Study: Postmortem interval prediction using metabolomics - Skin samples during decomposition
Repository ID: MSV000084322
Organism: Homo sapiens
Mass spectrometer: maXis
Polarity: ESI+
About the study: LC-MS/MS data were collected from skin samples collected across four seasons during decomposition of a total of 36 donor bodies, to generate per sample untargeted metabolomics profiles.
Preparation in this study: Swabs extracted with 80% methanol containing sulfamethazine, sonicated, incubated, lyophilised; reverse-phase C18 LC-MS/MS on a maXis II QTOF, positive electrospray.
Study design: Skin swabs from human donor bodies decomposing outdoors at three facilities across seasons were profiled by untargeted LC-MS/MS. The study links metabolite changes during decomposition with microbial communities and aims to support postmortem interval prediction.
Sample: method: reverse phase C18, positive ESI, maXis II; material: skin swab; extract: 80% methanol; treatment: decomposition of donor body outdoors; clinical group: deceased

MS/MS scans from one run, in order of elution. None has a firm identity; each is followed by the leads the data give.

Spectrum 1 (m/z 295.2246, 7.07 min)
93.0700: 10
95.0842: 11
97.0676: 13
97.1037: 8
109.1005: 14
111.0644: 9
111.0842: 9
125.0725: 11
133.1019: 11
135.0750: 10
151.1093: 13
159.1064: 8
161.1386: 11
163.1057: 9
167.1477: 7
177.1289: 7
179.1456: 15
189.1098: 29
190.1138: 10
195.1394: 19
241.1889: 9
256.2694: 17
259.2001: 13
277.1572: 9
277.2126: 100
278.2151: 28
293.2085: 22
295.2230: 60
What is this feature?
Low-mass fragments fit 133.1019 C10H13+.

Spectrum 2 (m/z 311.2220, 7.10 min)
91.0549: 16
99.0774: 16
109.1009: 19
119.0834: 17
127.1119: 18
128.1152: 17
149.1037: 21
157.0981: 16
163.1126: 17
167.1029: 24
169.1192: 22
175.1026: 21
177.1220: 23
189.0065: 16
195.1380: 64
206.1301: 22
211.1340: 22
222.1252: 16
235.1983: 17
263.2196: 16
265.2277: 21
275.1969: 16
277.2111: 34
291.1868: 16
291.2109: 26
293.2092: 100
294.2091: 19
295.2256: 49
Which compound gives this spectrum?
Losses from the precursor: CH4S to 263.2196. Low-mass fragments fit 91.0549 C7H7+.

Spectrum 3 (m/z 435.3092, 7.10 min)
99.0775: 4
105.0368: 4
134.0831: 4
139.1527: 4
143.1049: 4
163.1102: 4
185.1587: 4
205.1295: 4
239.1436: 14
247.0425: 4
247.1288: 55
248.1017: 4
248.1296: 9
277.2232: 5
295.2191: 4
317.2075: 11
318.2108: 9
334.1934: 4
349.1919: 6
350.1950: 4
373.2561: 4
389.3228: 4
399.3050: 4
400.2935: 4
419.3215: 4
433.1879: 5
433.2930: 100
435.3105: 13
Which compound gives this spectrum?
Ion formula probably C24H44NaO5+. Another ion of the same compound would help confirm this.

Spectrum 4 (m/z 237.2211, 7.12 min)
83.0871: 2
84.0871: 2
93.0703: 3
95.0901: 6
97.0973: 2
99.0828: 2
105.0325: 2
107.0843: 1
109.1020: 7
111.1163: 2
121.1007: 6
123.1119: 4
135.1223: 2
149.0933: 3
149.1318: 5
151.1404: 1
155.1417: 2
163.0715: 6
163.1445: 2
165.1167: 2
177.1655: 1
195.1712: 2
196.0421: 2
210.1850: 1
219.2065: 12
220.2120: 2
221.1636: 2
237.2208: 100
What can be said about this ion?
Composition C16H29O+; not identified further.

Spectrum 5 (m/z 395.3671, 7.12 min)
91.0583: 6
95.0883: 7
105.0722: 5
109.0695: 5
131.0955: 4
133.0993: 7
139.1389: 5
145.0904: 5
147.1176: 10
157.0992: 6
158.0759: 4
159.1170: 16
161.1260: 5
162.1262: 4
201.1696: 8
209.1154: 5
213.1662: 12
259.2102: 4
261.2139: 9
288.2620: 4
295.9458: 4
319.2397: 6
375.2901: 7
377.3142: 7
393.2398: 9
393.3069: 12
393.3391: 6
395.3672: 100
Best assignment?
Ion formula probably C29H47+. A better scan would help confirm this.

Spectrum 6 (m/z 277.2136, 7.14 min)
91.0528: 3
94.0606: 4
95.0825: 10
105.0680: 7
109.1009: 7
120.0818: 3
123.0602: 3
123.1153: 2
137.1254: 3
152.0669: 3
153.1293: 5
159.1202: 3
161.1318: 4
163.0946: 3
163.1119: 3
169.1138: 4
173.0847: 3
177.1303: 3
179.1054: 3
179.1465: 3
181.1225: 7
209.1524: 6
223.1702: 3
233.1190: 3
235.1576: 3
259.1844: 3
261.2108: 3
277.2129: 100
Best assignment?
Losses from the precursor: C5H8 to 209.1524.

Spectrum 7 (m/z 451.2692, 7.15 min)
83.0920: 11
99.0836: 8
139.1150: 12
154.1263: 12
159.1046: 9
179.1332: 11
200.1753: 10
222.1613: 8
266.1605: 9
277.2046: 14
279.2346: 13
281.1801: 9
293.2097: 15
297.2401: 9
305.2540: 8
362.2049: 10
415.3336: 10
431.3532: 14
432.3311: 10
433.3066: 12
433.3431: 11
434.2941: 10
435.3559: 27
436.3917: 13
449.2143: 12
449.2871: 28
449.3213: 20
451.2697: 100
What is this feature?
Ion formula probably C23H40NaO7+. Another ion of the same compound would help confirm this. Some main peaks are unassigned, so the spectrum may be mixed.

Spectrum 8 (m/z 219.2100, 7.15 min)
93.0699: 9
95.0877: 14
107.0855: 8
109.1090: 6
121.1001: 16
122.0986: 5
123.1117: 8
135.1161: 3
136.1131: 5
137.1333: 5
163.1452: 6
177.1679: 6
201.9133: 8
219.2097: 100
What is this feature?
Ion formula probably C16H27+.

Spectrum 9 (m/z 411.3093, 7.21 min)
93.0718: 8
99.0818: 30 C6H11O+
109.0949: 4
123.1153: 10 C9H15+
125.0957: 6 C8H13O+
131.0818: 4
135.0779: 4
135.1197: 4
149.1332: 6 C11H17+
155.1071: 13 C9H15O2+
159.1133: 7
173.1175: 29 C9H17O3+
174.1203: 8
177.1259: 100 C12H17O+
178.1311: 13
179.1397: 7
189.1073: 18
195.1360: 58 C12H19O2+
196.1331: 6
213.1471: 22 C12H21O3+
239.1958: 17
249.2071: 8 C13H29O4+
277.2156: 52 C18H29O2+
278.2196: 10
293.2139: 14 C18H29O3+
295.1760: 5
295.2230: 16
310.2342: 5
What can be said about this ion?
Ion formula probably C24H43O5+. Estimated probability 0.82.

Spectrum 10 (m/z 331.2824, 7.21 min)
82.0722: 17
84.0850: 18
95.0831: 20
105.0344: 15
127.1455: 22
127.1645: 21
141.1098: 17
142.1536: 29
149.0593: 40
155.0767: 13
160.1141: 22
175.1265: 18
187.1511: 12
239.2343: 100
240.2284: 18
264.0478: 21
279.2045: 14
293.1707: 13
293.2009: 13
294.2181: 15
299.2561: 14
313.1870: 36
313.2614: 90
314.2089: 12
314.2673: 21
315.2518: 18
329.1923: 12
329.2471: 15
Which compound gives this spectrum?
Composition C19H39O4+; not identified further. A better scan would help confirm this. Some main peaks are unassigned, so the spectrum may be mixed.

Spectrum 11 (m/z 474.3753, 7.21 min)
107.0841: 7 C8H11+
125.0960: 8 C8H13O+
143.1060: 100 C8H15O2+
144.1059: 8
155.1088: 8
169.0869: 7 C9H13O3+
197.0055: 10
227.1242: 13
235.1755: 7
241.2184: 4 C15H29O2+
245.1321: 16
246.1391: 8
253.0436: 4
269.2466: 4 C17H33O2+
271.0826: 5
285.2329: 11
286.2083: 5
286.2429: 5
317.2033: 7
327.1418: 7
335.2234: 10
383.1975: 4
411.3238: 4
455.3349: 16
456.3364: 9
471.3058: 7
471.3483: 6
472.3298: 7
What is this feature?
Ion formula probably C26H52NO6+. Another ion of the same compound would help confirm this. Estimated probability 0.67.

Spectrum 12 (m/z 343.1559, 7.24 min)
95.0868: 6 C7H11+
97.0667: 5 C6H9O+
100.0760: 4
105.0307: 6
114.0995: 4
125.1325: 6 C9H17+
140.1020: 4
141.0908: 4
143.1047: 5
155.1085: 9 C9H15O2+
159.0286: 3
159.1212: 4
163.0745: 100 C10H11O2+
164.0788: 14
165.0774: 4
185.1185: 8 C10H17O3+
191.1766: 5
223.1579: 6
237.2214: 4
267.1951: 3
282.2731: 4
286.2013: 3
323.1940: 3
325.1974: 8
327.2469: 5
327.2951: 3
340.2799: 4
341.2958: 16
Which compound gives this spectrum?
Likely Di(propylene glycol) dibenzoate, CC(COCC(C)OC(=O)c1ccccc1)OC(=O)c1ccccc1 (C20H22O5, [M+H]+). Estimated probability 0.81.
Ranked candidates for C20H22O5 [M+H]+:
  Di(propylene glycol) dibenzoate, CC(COCC(C)OC(=O)c1ccccc1)OC(=O)c1ccccc1 (0.81)
  none of these (0.19)

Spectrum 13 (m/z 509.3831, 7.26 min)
95.0832: 4
97.1024: 4
105.0711: 3
109.0994: 3
125.0959: 7 C8H13O+
149.1312: 4
189.1129: 7 C9H17O4+
189.1719: 4
211.0862: 5
211.1301: 3
213.1478: 5 C12H21O3+
229.1429: 100 C12H21O4+
230.1435: 27
245.2287: 6 C18H29+
246.2256: 3
263.2253: 7
277.2126: 3
321.2770: 57 C21H37O2+
322.2339: 3
322.2888: 11
335.2601: 4 C21H35O3+
489.3529: 4
491.3612: 33
492.3697: 15
493.3698: 4
506.3576: 4
507.2876: 5
507.3449: 14
What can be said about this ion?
Ion C30H53O6+, likely [M+H]+ of C30H52O6; structure open. A better scan would help confirm this. Estimated probability 0.89.

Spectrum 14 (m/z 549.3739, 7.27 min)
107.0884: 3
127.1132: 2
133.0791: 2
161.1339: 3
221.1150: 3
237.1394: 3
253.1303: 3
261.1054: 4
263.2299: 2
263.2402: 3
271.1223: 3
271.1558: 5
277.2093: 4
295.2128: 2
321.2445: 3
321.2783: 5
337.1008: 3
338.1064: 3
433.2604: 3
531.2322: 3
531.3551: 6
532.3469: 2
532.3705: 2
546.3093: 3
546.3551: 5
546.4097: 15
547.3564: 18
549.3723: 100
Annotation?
Losses from the precursor: NH3 to 532.3469. Low-mass fragments fit 127.1132 C8H15O+.

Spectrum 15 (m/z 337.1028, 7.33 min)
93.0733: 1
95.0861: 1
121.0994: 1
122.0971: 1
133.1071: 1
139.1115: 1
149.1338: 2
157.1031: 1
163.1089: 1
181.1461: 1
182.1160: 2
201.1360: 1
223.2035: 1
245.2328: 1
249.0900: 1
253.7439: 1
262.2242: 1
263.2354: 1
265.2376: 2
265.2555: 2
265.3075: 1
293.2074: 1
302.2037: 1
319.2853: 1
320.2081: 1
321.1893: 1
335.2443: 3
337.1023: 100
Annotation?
Ion formula probably C18H18NaO5+. Another ion of the same compound would help confirm this.
